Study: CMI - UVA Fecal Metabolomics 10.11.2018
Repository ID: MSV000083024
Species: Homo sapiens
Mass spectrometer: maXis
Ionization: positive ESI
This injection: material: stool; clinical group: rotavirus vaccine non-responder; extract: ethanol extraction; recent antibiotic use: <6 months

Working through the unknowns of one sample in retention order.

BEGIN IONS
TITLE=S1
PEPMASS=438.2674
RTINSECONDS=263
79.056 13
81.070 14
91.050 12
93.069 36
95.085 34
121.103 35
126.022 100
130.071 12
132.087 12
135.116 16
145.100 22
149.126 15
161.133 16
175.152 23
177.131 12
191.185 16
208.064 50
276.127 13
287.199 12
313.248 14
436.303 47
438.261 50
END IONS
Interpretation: Fragments with one fitting formula: 161.133 C12H17+, 135.116 C10H15+, 81.070 C6H9+. No confident formula. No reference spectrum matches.

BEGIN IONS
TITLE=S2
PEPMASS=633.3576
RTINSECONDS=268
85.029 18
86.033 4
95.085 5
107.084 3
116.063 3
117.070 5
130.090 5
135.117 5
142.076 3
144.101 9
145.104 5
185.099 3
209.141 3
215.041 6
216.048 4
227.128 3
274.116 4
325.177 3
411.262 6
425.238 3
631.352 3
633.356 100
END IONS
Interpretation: Fragments with one fitting formula: 135.117 C10H15+, 117.070 C9H9+. No confident formula. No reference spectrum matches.

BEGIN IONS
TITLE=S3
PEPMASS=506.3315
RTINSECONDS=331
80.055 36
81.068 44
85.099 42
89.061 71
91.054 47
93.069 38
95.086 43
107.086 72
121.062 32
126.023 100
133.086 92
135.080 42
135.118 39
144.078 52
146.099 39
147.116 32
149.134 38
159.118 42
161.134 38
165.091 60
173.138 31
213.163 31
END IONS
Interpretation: Fragments with one fitting formula: 159.118 C12H15+, 149.134 C11H17+, 147.116 C11H15+, 107.086 C8H11+, 95.086 C7H11+, 91.054 C7H7+, 89.061 C4H9O2+. No confident formula. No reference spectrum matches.

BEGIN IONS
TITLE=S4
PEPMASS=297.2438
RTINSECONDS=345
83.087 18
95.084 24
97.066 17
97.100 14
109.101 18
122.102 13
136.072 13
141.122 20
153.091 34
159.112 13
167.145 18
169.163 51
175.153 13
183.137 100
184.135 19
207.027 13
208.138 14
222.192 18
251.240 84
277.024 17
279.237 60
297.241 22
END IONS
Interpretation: Tentative composition C18H33O3+.

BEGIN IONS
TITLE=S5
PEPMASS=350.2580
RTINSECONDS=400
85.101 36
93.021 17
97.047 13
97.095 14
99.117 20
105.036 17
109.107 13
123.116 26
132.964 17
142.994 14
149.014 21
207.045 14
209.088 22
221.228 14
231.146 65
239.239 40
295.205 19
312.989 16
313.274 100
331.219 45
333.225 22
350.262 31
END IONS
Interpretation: Fragments with one fitting formula: 99.117 C7H15+, 85.101 C6H13+. No confident formula. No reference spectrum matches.

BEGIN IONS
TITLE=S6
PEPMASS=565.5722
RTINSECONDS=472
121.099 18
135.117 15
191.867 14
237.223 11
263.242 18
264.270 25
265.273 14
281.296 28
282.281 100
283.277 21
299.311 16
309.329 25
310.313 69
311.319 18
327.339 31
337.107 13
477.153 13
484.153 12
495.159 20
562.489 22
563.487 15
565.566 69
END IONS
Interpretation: Fragments with one fitting formula: 135.117 C10H15+. No confident formula. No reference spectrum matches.

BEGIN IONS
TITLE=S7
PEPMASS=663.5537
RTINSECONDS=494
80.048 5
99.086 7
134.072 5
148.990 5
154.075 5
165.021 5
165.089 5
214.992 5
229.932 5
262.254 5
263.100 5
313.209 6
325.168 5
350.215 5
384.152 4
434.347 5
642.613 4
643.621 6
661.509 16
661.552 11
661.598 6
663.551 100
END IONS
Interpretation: Fragments with one fitting formula: 134.072 C7H8N3+. No confident formula. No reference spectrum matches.

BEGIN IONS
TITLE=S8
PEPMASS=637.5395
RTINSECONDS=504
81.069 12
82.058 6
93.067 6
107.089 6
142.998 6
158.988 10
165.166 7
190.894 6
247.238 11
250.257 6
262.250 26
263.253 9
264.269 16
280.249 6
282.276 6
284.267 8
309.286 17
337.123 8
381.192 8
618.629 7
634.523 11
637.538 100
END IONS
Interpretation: Fragments with one fitting formula: 142.998 C5H3O5+, 81.069 C6H9+. No confident formula. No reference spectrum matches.

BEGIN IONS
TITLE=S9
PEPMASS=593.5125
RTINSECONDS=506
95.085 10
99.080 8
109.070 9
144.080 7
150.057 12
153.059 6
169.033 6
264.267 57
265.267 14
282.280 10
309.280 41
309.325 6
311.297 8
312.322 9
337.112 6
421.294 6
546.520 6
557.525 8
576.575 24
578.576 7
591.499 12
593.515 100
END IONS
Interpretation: Fragments with one fitting formula: 95.085 C7H11+. No confident formula. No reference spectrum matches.

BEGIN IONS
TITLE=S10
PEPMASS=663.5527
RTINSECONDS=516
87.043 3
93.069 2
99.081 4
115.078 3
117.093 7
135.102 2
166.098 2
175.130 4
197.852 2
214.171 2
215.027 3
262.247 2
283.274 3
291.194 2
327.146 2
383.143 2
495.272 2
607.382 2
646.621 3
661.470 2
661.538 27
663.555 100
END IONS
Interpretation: Fragments with one fitting formula: 135.102 C6H15O3+, 99.081 C6H11O+, 93.069 C7H9+, 87.043 C4H7O2+. No confident formula. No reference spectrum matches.

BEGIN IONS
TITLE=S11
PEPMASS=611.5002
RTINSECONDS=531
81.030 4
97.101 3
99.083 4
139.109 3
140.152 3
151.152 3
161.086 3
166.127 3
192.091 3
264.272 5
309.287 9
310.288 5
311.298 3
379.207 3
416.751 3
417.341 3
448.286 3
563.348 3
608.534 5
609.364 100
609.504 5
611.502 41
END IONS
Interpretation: Tentative composition C38H68NaO4+. Another ion of the same compound would help confirm this. Some main peaks are unassigned, so the spectrum may be mixed.

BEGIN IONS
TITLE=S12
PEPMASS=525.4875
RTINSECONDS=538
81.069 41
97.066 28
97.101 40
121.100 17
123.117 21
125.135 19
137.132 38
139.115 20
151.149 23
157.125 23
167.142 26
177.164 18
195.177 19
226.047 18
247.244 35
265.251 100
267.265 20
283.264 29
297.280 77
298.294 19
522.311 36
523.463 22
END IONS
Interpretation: Ion formula C33H65O4+; adduct and structure open. A better scan would help confirm this.

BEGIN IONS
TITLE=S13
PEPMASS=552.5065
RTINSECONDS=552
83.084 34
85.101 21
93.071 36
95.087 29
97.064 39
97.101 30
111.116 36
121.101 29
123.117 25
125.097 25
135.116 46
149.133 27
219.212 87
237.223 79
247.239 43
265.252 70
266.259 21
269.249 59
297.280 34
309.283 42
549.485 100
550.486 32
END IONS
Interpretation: Tentative composition C35H67O4+. What was isolated is the M+1 isotope of that ion.

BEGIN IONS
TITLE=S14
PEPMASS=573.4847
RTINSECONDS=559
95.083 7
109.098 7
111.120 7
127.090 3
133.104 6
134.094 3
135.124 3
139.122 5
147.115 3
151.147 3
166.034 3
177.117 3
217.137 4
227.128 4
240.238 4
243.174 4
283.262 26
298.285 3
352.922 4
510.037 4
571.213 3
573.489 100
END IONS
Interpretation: Tentative composition C35H66NaO4+. Another ion of the same compound would help confirm this.

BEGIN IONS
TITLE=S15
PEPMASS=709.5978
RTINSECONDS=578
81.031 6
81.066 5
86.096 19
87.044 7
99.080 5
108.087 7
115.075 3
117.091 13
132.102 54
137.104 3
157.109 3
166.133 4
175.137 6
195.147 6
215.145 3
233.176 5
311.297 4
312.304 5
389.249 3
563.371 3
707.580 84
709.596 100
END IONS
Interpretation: Fragments with one fitting formula: 117.091 C6H13O2+, 87.044 C4H7O2+, 86.096 C5H12N+. No confident formula. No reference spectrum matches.

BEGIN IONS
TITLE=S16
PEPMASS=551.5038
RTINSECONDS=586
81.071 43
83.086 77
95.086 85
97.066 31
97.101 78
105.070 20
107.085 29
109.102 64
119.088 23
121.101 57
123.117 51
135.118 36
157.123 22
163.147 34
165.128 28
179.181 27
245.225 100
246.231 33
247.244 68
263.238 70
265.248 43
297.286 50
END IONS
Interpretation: Tentative composition C35H67O4+.
Peak formulas, by exact mass: 81.071 C6H9+ | 83.086 C6H11+ | 95.086 C7H11+ | 97.101 C7H13+ | 105.070 C8H9+ | 107.085 C8H11+ | 109.102 C8H13+ | 121.101 C9H13+ | 123.117 C9H15+ | 135.118 C10H15+ | 157.123 C9H17O2+ | 165.128 C11H17O+ | 179.181 C13H23+ | 263.238 C18H31O+

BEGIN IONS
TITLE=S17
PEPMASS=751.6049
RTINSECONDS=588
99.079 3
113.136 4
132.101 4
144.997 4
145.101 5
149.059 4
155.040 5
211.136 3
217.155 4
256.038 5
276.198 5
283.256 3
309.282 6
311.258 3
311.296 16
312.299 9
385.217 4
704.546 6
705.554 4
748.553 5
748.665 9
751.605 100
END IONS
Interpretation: Fragments with one fitting formula: 145.101 C11H13+. No confident formula. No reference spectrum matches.

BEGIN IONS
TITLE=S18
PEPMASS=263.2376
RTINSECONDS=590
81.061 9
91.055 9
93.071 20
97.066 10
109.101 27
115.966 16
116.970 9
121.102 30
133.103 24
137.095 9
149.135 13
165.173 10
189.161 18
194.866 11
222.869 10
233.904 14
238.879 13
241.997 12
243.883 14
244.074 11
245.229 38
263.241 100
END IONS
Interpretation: Fragments with one fitting formula: 121.102 C9H13+, 109.101 C8H13+, 93.071 C7H9+, 91.055 C7H7+. No confident formula. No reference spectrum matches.
